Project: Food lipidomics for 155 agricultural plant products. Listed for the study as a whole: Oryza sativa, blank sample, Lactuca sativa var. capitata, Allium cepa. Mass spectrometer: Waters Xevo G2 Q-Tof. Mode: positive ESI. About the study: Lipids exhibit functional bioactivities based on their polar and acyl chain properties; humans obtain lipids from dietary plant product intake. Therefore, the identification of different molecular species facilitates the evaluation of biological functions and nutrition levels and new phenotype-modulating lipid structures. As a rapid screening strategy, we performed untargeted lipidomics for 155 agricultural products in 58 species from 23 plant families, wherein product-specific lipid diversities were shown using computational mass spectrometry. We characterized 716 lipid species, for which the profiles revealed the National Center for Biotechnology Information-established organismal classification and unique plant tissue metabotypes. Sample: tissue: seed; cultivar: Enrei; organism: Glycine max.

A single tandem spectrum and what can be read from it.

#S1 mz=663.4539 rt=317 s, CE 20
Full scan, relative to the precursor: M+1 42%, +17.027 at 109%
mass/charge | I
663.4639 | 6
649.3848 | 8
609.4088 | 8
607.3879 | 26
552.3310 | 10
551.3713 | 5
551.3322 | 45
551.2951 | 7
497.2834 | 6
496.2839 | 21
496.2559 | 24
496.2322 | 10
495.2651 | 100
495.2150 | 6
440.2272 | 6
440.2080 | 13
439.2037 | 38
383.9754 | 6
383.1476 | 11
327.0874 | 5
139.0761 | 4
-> [M+H]+ of C42H63O4P; a weak lead is Tris(2,4-di-tert-butylphenyl)phosphate, CC(C)(C)c1ccc(OP(=O)(Oc2ccc(C(C)(C)C)cc2C(C)(C)C)Oc2ccc(C(C)(C)C)cc2C(C)(C)C)c(C(C)(C)C)c1 or something close to it.
Ranked candidates for C42H63O4P [M+H]+: Tris(2,4-di-tert-butylphenyl)phosphate, CC(C)(C)c1ccc(OP(=O)(Oc2ccc(C(C)(C)C)cc2C(C)(C)C)Oc2ccc(C(C)(C)C)cc2C(C)(C)C)c(C(C)(C)C)c1 (0.31) | tris(3,5-ditert-butylphenyl) phosphate, CC(C)(C)c1cc(OP(=O)(Oc2cc(C(C)(C)C)cc(C(C)(C)C)c2)Oc2cc(C(C)(C)C)cc(C(C)(C)C)c2)cc(C(C)(C)C)c1 (0.05) | tris(3,4-ditert-butylphenyl) phosphate, CC(C)(C)c1ccc(OP(=O)(Oc2ccc(C(C)(C)C)c(C(C)(C)C)c2)Oc2ccc(C(C)(C)C)c(C(C)(C)C)c2)cc1C(C)(C)C (0.03) | tris(2,5-ditert-butylphenyl) phosphate, CC(C)(C)c1ccc(C(C)(C)C)c(OP(=O)(Oc2cc(C(C)(C)C)ccc2C(C)(C)C)Oc2cc(C(C)(C)C)ccc2C(C)(C)C)c1 (0.03) | something else (0.58)
Assigned peaks: 439.2037 C26H32O4P+ | 495.2651 C30H40O4P+ (loss of C12H24) | 497.2834 C30H42O4P+ (loss of C12H22) | 607.3879 C38H56O4P+ (loss of C4H8) | 609.4088 C38H58O4P+ (loss of C4H6)
